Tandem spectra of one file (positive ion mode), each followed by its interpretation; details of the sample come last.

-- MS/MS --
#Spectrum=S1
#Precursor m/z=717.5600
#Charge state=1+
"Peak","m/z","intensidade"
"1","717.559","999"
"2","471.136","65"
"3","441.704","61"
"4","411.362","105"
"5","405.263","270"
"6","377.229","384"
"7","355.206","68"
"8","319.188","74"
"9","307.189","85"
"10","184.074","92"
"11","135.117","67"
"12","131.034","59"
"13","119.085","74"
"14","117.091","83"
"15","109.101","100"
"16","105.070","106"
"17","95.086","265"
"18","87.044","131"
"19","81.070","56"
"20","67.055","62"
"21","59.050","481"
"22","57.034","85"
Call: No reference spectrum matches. Formula: undetermined. Fragments with one fitting formula: 109.101 C8H13+, 105.070 C8H9+, 95.086 C7H11+, 87.044 C4H7O2+, 59.050 C3H7O+. Retention 452 s.

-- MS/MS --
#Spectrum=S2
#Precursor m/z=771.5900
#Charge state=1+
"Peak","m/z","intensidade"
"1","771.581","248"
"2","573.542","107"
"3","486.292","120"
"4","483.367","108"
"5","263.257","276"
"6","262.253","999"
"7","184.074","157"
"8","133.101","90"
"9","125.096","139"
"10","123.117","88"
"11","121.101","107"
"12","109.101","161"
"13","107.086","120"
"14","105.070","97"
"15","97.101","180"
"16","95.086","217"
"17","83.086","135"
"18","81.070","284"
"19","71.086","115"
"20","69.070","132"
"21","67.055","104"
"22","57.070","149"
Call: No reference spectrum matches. Formula: undetermined. Fragments with one fitting formula: 109.101 C8H13+, 97.101 C7H13+, 95.086 C7H11+, 81.070 C6H9+, 57.070 C4H9+. Retention 449 s.

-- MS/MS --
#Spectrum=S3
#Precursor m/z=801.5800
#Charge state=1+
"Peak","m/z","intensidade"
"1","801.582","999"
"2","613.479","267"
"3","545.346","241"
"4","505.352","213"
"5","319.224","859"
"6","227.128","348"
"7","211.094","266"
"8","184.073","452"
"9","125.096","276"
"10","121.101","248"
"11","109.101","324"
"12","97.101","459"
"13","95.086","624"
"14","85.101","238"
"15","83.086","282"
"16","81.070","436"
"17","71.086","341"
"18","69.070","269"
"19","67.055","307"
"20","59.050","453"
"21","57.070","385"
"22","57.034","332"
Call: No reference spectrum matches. Formula: undetermined. Fragments with one fitting formula: 97.101 C7H13+, 95.086 C7H11+, 81.070 C6H9+, 59.050 C3H7O+, 57.070 C4H9+. Retention 447 s.

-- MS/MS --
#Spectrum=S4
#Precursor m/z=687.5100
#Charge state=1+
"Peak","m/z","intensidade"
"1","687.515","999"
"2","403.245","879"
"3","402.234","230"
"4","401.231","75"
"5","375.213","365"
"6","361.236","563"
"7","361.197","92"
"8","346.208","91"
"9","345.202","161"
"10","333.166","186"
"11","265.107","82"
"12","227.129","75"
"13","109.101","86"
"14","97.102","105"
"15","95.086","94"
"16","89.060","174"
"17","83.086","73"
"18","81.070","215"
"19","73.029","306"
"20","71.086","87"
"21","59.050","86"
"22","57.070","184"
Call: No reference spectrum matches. Formula: undetermined. Fragments with one fitting formula: 97.102 C7H13+, 89.060 C4H9O2+, 81.070 C6H9+, 73.029 C3H5O2+, 57.070 C4H9+. Often a marker: 89.060 (polyethylene glycol unit); isomers are possible. Retention 448 s.

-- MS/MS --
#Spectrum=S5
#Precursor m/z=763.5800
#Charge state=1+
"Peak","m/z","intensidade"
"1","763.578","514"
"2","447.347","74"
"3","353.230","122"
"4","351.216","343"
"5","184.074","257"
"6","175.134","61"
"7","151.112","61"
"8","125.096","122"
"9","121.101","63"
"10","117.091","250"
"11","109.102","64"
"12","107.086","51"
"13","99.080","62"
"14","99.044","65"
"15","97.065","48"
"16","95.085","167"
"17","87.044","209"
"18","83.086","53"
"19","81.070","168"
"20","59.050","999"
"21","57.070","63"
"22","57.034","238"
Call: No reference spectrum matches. Formula: undetermined. Fragments with one fitting formula: 117.091 C6H13O2+, 87.044 C4H7O2+, 81.070 C6H9+, 59.050 C3H7O+, 57.034 C3H5O+. Retention 451 s.

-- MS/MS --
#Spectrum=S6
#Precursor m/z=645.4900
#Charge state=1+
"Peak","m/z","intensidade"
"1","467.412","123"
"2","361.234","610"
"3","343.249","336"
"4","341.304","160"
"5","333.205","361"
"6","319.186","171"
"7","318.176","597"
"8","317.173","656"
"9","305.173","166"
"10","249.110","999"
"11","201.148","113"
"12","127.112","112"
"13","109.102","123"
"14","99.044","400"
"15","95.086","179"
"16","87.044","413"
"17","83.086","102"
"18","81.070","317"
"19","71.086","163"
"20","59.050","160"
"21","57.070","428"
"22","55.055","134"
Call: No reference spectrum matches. Formula: undetermined. Fragments with one fitting formula: 95.086 C7H11+, 87.044 C4H7O2+, 81.070 C6H9+, 71.086 C5H11+, 57.070 C4H9+. Retention 451 s.

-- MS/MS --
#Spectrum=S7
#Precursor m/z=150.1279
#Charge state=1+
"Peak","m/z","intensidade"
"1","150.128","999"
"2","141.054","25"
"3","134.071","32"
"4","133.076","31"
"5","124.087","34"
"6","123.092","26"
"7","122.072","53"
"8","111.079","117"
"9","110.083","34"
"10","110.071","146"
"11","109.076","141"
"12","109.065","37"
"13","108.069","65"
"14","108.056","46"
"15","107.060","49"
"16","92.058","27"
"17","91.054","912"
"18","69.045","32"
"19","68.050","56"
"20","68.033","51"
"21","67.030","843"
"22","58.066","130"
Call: Peaks explained: 91.054 C7H7+, 68.050 C4H6N+, 58.066 C3H8N+. Ion formula C10H16N+; adduct and structure open. Retention 454 s.

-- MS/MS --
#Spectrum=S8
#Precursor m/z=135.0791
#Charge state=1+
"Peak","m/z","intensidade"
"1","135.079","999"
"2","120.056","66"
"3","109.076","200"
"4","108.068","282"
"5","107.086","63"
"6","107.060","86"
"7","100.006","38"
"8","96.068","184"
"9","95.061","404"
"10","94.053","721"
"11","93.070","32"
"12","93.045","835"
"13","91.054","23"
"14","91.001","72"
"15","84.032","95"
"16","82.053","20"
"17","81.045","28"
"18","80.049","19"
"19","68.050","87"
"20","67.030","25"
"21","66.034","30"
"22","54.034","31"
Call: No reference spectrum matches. Formula: undetermined. Precursor loses HCN to 108.068. Fragments with one fitting formula: 107.086 C8H11+, 107.060 C6H7N2+, 95.061 C5H7N2+, 93.045 C5H5N2+, 68.050 C4H6N+. Retention 450 s.

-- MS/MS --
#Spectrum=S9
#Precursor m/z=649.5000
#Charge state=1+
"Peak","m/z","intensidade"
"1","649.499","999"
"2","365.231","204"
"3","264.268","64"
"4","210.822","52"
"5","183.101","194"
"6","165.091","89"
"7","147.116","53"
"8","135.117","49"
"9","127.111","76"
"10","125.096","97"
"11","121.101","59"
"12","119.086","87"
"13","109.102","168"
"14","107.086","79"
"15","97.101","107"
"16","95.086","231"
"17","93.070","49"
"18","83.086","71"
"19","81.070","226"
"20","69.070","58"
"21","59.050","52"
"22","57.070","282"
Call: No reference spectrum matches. Ranked ion formulas (unconfirmed): C34H69N2O9+ 0.29. Fragments with one fitting formula: 109.102 C8H13+, 97.101 C7H13+, 95.086 C7H11+, 81.070 C6H9+, 57.070 C4H9+. Retention 451 s.

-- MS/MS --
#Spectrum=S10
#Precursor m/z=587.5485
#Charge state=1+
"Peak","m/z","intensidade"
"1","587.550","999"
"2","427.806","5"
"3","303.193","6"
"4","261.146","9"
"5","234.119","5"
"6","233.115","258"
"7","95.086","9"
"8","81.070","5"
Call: Ion formula C36H72N2NaO2+; adduct and structure open. Another ion of the same compound would help confirm this. Retention 453 s.

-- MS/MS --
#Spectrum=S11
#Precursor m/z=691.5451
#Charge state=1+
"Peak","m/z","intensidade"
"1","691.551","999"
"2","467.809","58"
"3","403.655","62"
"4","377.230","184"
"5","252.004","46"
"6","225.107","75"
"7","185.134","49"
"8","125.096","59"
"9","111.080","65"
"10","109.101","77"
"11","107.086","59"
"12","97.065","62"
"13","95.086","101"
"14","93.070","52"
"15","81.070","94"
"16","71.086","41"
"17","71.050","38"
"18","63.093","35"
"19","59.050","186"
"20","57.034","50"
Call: Ion formula probably C40H76NaO7+. This scan alone may not settle the call. Retention 450 s.

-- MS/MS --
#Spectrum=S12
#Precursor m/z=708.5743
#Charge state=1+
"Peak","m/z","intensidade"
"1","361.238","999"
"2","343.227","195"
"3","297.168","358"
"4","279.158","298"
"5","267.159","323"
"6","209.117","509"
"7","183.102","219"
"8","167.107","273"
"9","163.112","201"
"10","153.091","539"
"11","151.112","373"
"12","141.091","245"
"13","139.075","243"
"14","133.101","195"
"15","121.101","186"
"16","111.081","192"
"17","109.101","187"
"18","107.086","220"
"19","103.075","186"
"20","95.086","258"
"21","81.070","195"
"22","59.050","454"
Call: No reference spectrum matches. Ranked ion formulas (unconfirmed): C42H78NO7+ 0.38. Fragments with one fitting formula: 151.112 C10H15O+, 141.091 C8H13O2+, 107.086 C8H11+, 95.086 C7H11+, 59.050 C3H7O+. Retention 456 s.

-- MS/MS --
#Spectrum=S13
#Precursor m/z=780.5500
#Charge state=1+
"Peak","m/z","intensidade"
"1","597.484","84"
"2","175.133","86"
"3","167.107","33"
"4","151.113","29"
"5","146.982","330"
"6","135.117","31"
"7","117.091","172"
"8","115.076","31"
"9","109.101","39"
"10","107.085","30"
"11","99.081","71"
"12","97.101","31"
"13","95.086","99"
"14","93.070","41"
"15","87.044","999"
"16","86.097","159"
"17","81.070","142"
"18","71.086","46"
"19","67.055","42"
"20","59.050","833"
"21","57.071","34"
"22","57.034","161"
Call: Ion formula probably C42H80NNaO8P+. Retention 456 s.

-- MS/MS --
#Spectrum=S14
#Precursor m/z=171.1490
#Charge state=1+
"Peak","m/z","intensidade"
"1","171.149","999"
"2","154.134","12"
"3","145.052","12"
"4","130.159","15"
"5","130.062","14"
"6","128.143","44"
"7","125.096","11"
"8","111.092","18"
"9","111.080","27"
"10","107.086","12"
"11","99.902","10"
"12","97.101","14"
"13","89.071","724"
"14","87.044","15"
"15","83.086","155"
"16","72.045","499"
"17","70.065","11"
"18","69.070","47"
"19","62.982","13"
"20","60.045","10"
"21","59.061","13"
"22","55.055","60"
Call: Ion C9H19N2O+, likely [M+H]+ of C9H18N2O; structure open. Retention 454 s.
Ranked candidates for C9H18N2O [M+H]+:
  3-Cyclohexyl-1,1-dimethylurea, CN(C)C(=O)NC1CCCCC1 (0.28)
  not listed (0.72)

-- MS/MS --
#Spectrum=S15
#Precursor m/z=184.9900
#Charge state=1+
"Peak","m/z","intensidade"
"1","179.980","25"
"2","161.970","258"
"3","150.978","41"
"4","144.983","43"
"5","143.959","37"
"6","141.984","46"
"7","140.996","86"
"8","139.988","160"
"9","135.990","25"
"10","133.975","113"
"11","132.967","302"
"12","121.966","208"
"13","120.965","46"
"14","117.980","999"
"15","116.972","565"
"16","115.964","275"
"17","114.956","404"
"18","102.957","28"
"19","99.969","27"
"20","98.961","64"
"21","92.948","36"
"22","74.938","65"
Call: Reads as inorganic or metal-containing ion. Retention 452 s.

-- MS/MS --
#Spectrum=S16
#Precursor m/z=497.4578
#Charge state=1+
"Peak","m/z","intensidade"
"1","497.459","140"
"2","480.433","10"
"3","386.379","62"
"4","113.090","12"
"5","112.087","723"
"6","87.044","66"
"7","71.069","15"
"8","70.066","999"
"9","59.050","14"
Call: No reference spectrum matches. Ranked ion formulas (unconfirmed): C32H57N4+ 0.79. The first would be C32H56N4 as [M+H]+. Assuming C32H57N4+: fragment formulas: 386.379 C27H48N+, 112.087 C5H10N3+, 70.066 C4H8N+. Retention 448 s.

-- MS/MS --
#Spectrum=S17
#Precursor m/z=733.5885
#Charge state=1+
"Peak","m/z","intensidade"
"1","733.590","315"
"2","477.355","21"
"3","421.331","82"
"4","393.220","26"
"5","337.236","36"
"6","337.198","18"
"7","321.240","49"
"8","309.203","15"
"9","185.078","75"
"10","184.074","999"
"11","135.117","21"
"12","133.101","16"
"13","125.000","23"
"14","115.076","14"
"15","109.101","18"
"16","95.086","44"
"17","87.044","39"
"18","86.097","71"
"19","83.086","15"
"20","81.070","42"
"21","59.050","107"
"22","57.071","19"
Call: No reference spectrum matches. Formula: undetermined. Fragments with one fitting formula: 86.097 C5H12N+, 59.050 C3H7O+. Retention 449 s.

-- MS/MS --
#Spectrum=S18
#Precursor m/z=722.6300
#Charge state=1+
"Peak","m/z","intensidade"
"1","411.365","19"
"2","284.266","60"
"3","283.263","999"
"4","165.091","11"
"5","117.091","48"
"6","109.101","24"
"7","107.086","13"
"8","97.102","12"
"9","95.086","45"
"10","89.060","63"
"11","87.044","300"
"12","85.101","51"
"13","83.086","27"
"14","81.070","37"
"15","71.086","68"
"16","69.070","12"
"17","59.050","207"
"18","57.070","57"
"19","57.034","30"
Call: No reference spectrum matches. Ranked ion formulas (unconfirmed): C44H84NO6+ 0.90. The first would be C44H80O6 as [M+NH4]+. Fragments with one fitting formula: 89.060 C4H9O2+, 87.044 C4H7O2+, 71.086 C5H11+, 59.050 C3H7O+, 57.070 C4H9+. Retention 453 s.

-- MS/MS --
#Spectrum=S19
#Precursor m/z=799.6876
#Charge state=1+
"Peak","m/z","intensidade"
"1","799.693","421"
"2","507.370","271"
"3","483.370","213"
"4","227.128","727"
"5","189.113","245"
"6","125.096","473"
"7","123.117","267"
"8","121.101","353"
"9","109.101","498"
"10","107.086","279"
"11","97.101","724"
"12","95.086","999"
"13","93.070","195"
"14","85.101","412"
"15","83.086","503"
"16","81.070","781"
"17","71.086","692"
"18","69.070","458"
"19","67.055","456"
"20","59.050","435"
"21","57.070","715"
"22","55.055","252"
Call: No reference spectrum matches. Formula: undetermined. Fragments with one fitting formula: 97.101 C7H13+, 95.086 C7H11+, 81.070 C6H9+, 71.086 C5H11+, 57.070 C4H9+. Retention 448 s.

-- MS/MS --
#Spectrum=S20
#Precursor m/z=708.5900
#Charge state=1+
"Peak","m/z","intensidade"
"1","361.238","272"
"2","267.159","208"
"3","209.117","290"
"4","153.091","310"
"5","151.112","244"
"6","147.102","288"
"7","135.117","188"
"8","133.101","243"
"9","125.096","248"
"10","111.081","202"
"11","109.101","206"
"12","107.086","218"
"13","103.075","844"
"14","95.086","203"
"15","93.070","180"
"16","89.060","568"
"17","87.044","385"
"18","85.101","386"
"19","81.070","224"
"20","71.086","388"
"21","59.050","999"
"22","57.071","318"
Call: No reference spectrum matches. Formula: undetermined. Fragments with one fitting formula: 103.075 C5H11O2+, 89.060 C4H9O2+, 85.101 C6H13+, 71.086 C5H11+, 59.050 C3H7O+. Often a marker: 89.060 (polyethylene glycol unit); isomers are possible. Retention 452 s.

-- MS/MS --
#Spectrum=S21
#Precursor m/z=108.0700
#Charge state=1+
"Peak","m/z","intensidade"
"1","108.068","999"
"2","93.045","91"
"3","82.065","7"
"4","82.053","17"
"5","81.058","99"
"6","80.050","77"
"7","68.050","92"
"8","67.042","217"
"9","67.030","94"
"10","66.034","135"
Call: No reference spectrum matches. Formula: undetermined. Fragments with one fitting formula: 93.045 C5H5N2+, 80.050 C5H6N+, 68.050 C4H6N+, 67.030 C3H3N2+, 66.034 C4H4N+. Retention 451 s.

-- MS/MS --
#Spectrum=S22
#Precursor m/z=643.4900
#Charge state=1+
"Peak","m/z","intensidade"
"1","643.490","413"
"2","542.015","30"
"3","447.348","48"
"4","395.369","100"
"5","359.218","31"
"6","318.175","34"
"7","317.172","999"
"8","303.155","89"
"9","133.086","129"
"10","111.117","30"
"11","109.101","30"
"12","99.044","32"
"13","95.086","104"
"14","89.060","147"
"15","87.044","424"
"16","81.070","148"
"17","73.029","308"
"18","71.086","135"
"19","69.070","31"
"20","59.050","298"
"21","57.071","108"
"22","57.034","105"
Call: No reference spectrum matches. Ranked ion formulas (unconfirmed): C35H67N2O8+ 0.37. Fragments with one fitting formula: 89.060 C4H9O2+, 87.044 C4H7O2+, 81.070 C6H9+, 73.029 C3H5O2+, 59.050 C3H7O+. Retention 453 s.

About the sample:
Source: Homo sapiens
Mass spectrometer: Q Exactive
Method: C18 positive ESI, Q Exactive
Material: anal region
Extract: ethanol-water (9:1)
Clinical group: healthy
Title: Amerindians UrbanizationGradient
Tags: feces, urine, skin, urban
